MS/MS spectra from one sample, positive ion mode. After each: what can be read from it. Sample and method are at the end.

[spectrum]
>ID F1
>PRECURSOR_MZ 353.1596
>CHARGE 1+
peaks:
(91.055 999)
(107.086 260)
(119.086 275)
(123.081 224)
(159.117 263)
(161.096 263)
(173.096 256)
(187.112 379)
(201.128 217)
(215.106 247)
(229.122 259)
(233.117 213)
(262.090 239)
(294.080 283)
Neutral losses: C6H12O6 to 173.096. Ion formula probably C18H25O7+. (p = 0.89). Retention time: 382 s.

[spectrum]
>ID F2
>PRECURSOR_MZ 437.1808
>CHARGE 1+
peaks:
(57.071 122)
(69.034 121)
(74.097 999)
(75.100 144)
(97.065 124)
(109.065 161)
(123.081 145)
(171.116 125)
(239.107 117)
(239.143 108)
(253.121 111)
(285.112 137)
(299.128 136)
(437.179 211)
Assigned ions: 299.128 C18H19O4+, 123.081 C8H11O+, 109.065 C7H9O+, 97.065 C6H9O+. Ion formula probably C22H29O9+. Retention time: 382 s.

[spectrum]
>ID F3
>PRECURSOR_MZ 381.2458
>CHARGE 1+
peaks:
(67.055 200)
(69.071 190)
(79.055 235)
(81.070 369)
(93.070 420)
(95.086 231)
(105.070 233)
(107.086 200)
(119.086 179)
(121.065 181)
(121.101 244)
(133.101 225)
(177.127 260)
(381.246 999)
Fragments with one fitting formula: 121.101 C9H13+, 105.070 C8H9+, 93.070 C7H9+, 81.070 C6H9+, 79.055 C6H7+. Retention time: 386 s.

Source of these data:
Mass spectrometer: Q Exactive HF
Method: LC-MS/MS positive mode, Q Exactive HF
Run type: blank
Title: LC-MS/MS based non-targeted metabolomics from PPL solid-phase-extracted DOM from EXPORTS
